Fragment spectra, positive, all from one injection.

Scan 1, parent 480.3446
86.0968 | 1405 = C5H12N+
95.0865 | 709 = C7H11+
104.1080 | 9639 = C5H14NO+
105.1099 | 1520
123.0433 | 828
123.0816 | 531 = C8H11O+
125.0000 | 4670 = C2H6O4P+
133.1017 | 696 = C10H13+
137.0565 | 1038
163.1476 | 671
165.0921 | 1346 = C10H13O2+
166.0639 | 1244 = C5H13NO3P+
181.0255 | 2542
183.0617 | 643
184.0744 | 10000 = C5H15NO4P+
185.0783 | 984
187.0355 | 1931
193.0838 | 651
205.1202 | 651
221.1151 | 523
237.1130 | 663
240.1016 | 1186
241.1042 | 576
317.2435 | 5449
318.2442 | 651
397.2705 | 1235 = C19H42O6P+ (loss of C5H9N)
477.3152 | 651
480.3437 | 6431 = C24H51NO6P+ precursor
ID: Likely formula C24H50NO6P ([M+H]+, ion C24H51NO6P+). Likely class: Glycerophospholipids. (p = 0.94). Elutes at 6.9 min.

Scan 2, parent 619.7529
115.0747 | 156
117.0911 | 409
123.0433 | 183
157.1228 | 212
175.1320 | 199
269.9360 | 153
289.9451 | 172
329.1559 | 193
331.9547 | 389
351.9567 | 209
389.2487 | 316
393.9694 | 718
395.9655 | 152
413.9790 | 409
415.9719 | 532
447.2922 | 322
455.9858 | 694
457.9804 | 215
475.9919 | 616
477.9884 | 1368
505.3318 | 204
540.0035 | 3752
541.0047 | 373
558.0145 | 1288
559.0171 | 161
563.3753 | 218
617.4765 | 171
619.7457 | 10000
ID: Reads as inorganic or metal-containing ion. (p = 0.80). Elutes at 9.7 min.

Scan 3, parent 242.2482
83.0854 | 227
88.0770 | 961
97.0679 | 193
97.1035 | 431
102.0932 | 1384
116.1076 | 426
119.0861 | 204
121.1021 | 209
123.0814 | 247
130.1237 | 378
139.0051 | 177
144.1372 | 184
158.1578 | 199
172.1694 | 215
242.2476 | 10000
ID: Likely formula C15H31NO ([M+H]+, ion C15H32NO+). Elutes at 7.4 min.

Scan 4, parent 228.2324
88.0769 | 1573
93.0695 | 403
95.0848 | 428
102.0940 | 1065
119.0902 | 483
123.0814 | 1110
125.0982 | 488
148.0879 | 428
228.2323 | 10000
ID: Likely formula C14H29NO ([M+H]+, ion C14H30NO+). Elutes at 7.1 min.

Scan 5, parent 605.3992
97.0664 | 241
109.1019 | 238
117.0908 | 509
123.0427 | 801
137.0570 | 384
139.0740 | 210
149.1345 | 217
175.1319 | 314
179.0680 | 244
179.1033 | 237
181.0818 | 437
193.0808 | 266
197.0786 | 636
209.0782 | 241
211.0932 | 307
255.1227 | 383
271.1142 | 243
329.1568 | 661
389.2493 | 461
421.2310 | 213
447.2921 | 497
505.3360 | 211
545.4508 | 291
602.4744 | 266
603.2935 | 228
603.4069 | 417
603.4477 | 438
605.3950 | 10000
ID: By mass alone: 149.1345 C11H17+, 109.1019 C8H13+, 97.0664 C6H9O+. Elutes at 9.1 min.

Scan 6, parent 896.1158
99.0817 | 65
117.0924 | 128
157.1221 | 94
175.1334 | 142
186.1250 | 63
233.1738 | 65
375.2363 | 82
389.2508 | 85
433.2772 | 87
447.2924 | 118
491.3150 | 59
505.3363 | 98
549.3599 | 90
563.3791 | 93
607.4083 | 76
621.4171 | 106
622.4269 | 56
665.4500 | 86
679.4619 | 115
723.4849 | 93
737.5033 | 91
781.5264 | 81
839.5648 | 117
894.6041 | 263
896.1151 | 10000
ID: By mass alone: 117.0924 C6H13O2+, 99.0817 C6H11O+. Elutes at 9.8 min.

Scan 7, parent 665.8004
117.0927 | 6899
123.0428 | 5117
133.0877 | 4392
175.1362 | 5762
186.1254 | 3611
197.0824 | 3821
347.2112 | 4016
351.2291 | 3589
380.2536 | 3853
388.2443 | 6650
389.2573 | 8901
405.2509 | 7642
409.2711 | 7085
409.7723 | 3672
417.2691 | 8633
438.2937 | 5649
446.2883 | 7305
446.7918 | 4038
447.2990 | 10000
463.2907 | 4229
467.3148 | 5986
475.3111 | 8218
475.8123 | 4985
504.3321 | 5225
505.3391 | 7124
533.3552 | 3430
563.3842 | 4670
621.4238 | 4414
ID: By mass alone: 117.0927 C6H13O2+. Elutes at 10.1 min.

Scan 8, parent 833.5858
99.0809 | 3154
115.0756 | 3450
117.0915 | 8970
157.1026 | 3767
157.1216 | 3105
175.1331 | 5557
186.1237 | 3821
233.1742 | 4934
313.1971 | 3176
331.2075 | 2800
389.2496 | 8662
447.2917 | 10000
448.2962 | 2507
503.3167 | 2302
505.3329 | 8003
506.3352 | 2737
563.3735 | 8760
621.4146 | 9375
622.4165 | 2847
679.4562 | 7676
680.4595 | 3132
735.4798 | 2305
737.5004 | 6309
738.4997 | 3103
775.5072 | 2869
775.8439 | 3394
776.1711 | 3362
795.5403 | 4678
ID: By mass alone: 157.1026 C12H13+. Elutes at 9.7 min.

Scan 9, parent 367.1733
91.0556 | 494 = C7H7+
95.0493 | 588 = C6H7O+
97.0646 | 687 = C6H9O+
111.0802 | 556 = C7H11O+
123.0447 | 10000 = C7H7O2+
123.0798 | 437 = C6H12NaO+
124.0482 | 827
137.0598 | 1165 = C8H9O2+
163.0769 | 525 = C10H11O2+
177.0879 | 499
179.0690 | 510 = C8H12NaO3+
179.1063 | 484
191.0711 | 395
207.1004 | 614 = C10H16NaO3+
209.0778 | 786
237.1114 | 1466 = C11H18NaO4+
255.1176 | 421
277.1790 | 546 = C15H26NaO3+ (loss of C2H2O4)
367.1682 | 858
ID: Tentative composition C17H28NaO7+. This spectrum alone may not be enough to confirm it. (p = 0.68). Elutes at 7.4 min.

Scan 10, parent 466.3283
81.0699 | 651 = C6H9+
107.0874 | 595
109.0646 | 764 = C7H9O+
109.1008 | 623 = C8H13+
121.1027 | 646 = C9H13+
123.0437 | 1302 = C7H7O2+
123.0806 | 1263 = C8H11O+
123.1158 | 707
124.0831 | 674
133.0988 | 601
147.1154 | 635
149.0950 | 663
153.0527 | 1129
153.0933 | 881
155.0099 | 853
163.1459 | 674
165.0912 | 1898 = C10H13O2+
193.0841 | 1488
209.0808 | 1078
237.1112 | 1763
294.3156 | 10000 = C20H40N+
295.3208 | 1802
312.3259 | 2791 = C20H42NO+
313.3318 | 1078
392.2999 | 590
448.3188 | 870 = C23H47NO5P+ (loss of H2O)
463.3392 | 999
466.3302 | 848 = C23H49NO6P+ precursor
ID: Probably LPE O-18:1, C23H48NO6P, as [M+H]+. (p = 0.72). Elutes at 7.3 min.

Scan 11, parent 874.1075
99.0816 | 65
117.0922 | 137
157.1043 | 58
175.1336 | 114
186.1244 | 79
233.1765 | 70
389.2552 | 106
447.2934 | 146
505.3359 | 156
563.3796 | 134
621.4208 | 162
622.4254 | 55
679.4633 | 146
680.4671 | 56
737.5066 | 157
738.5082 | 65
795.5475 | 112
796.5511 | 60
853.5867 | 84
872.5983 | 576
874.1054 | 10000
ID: By mass alone: 117.0922 C6H13O2+, 99.0816 C6H11O+. Elutes at 9.8 min.

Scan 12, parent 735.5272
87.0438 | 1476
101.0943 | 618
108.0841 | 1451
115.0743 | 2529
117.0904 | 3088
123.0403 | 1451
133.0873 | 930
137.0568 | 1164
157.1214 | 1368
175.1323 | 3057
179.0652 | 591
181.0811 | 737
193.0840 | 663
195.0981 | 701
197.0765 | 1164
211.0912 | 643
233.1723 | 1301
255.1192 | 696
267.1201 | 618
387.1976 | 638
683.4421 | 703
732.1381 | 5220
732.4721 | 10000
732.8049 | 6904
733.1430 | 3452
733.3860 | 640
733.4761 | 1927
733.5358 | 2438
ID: By mass alone: 133.0873 C6H13O3+, 87.0438 C4H7O2+. Elutes at 9.2 min.

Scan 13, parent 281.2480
67.0552 | 1942 = C5H7+
69.0712 | 2922 = C5H9+
79.0550 | 2396 = C6H7+
81.0708 | 5996 = C6H9+
83.0863 | 3025 = C6H11+
91.0548 | 2365 = C7H7+
93.0706 | 4204 = C7H9+
95.0863 | 10000 = C7H11+
97.0652 | 1575 = C6H9O+
97.1021 | 2939 = C7H13+
105.0707 | 2925 = C8H9+
107.0866 | 4343 = C8H11+
109.1018 | 5703 = C8H13+
111.0812 | 1201 = C7H11O+
111.1168 | 970 = C8H15+
119.0862 | 3628 = C9H11+
121.1011 | 4204 = C9H13+
123.1173 | 1547 = C9H15+
133.1018 | 4280 = C10H13+
135.1176 | 3643 = C10H15+
137.0966 | 1027 = C9H13O+
137.1326 | 1204 = C10H17+
147.1174 | 4556 = C11H15+
149.1314 | 2208
151.1116 | 991 = C10H15O+
161.1329 | 2683
175.1484 | 1501
245.2261 | 1211 = C18H29+ (loss of 2 H2O)
ID: A weak lead: FA 18:1;O, C18H34O3, [M+H-H2O]+. (p = 0.56). Elutes at 6.7 min.

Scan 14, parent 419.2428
95.0861 | 2622 = C7H11+
107.0859 | 1592 = C8H11+
109.1018 | 1503 = C8H13+
119.0868 | 1212 = C9H11+
123.0807 | 1693 = C8H11O+
123.1187 | 1026
133.1027 | 1450 = C10H13+
135.1180 | 2954 = C10H15+
147.1158 | 1758
149.1353 | 1132
151.0748 | 1232
159.1169 | 1010 = C12H15+
161.1320 | 2069
175.1485 | 1976 = C13H19+
181.0860 | 1366 = C10H13O3+
189.1637 | 1147 = C14H21+
195.1026 | 1042 = C11H15O3+
197.0817 | 10000 = C10H13O4+
201.1639 | 1188 = C15H21+
215.1791 | 1802 = C16H23+
219.1014 | 1373 = C13H15O3+
223.0958 | 1058
229.1962 | 1123 = C17H25+
231.1006 | 1030
235.0976 | 1281 = C13H15O4+
257.2299 | 1135
399.3245 | 3054
400.3293 | 1099
ID: Tentative composition C24H35O6+. (p = 0.81). Elutes at 6.9 min.

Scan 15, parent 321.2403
77.0395 | 520 = C6H5+
107.0853 | 561 = C8H11+
109.1011 | 543 = C8H13+
121.1013 | 415 = C9H13+
123.0797 | 538 = C6H12NaO+
137.0944 | 579 = C7H14NaO+
149.1318 | 556
193.0818 | 433
193.1239 | 1168
219.1736 | 825 = C13H24NaO+
263.1686 | 369
265.1072 | 716
319.1872 | 483
321.2401 | 10000 = C18H34NaO3+ precursor
ID: Ion formula C18H34NaO3+; adduct and structure open. Likely class: Fatty Acyls. This ion alone may not settle the call. (p = 0.98). Elutes at 7.3 min.

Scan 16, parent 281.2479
67.0550 | 2181 = C5H7+
69.0696 | 1006 = C5H9+
71.0863 | 3152 = C5H11+
79.0564 | 2529
81.0706 | 10000 = C6H9+
83.0857 | 1403 = C6H11+
85.0654 | 629 = C5H9O+
91.0557 | 3003 = C7H7+
93.0724 | 1600
95.0860 | 7148 = C7H11+
96.0919 | 707
97.1024 | 995 = C7H13+
105.0707 | 4146 = C8H9+
107.0861 | 2690 = C8H11+
109.1021 | 3906 = C8H13+
119.0866 | 2761 = C9H11+
121.1014 | 1869 = C9H13+
123.0796 | 773
123.1178 | 2642 = C9H15+
133.1019 | 2913 = C10H13+
135.1176 | 964 = C10H15+
137.0947 | 617
141.1258 | 905
147.1146 | 1576
149.0248 | 677
177.1284 | 707
221.1139 | 599
242.2468 | 2810
ID: A weak lead: FA 18:1;O, C18H34O3, [M+H-H2O]+. (p = 0.57). Elutes at 7.3 min.

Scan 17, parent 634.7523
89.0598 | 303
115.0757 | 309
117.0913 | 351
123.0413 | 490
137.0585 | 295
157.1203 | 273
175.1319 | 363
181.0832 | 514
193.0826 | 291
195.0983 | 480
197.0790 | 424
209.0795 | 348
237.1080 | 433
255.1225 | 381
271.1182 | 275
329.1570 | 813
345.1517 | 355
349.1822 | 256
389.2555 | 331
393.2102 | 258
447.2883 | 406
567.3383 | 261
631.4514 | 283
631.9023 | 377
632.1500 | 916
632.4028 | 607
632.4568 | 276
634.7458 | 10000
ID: By mass alone: 89.0598 C4H9O2+. Commonly read as 89.0598 (polyethylene glycol unit), though other structures fit. Elutes at 9.1 min.

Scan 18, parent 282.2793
69.0713 | 5039 = C5H9+
79.0543 | 2169 = C6H7+
83.0862 | 10000 = C6H11+
86.0609 | 1873 = C4H8NO+
93.0713 | 4958 = C7H9+
95.0867 | 6812 = C7H11+
97.0655 | 4890 = C6H9O+
97.1017 | 8696 = C7H13+
100.0770 | 6348 = C5H10NO+
107.0857 | 4570 = C8H11+
109.1021 | 4133 = C8H13+
111.0798 | 3054 = C7H11O+
111.1177 | 2336 = C8H15+
114.0921 | 5439 = C6H12NO+
121.1012 | 6890 = C9H13+
123.0806 | 2180 = C8H11O+
123.1168 | 3896 = C9H15+
125.0964 | 4343 = C8H13O+
128.1080 | 2915 = C7H14NO+
135.1172 | 9927 = C10H15+
139.1120 | 3308 = C9H15O+
142.1238 | 2294 = C8H16NO+
149.1324 | 5469 = C11H17+
163.1490 | 3420
240.2698 | 4539 = C16H34N+ (loss of C2H2O)
247.2424 | 2871 = C18H31+ (loss of H2O + NH3)
265.2527 | 2974 = C18H33O+ (loss of NH3)
282.2782 | 5347 = C18H36NO+ precursor
ID: A weak lead: FA 18:1 amide, C18H35NO, [M+H]+. (p = 0.51). Elutes at 8.0 min.

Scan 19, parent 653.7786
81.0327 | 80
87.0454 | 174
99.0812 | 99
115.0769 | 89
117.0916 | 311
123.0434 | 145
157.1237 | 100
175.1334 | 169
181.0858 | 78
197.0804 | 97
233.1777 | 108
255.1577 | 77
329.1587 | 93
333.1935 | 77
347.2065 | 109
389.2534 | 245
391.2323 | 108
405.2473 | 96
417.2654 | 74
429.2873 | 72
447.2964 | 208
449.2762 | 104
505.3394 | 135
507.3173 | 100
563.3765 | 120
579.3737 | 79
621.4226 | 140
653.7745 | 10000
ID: By mass alone: 157.1237 C9H17O2+, 115.0769 C6H11O2+, 87.0454 C4H7O2+. Elutes at 9.8 min.

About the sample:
Organism or sample type: Mus musculus
Acquired on: maXis
Study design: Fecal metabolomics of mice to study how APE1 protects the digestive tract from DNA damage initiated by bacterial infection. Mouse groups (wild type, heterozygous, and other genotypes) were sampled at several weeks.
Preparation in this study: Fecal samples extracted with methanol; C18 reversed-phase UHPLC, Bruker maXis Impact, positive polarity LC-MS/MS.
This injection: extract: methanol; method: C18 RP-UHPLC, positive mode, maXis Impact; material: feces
Dataset: SEED Mouse Fecal
MassIVE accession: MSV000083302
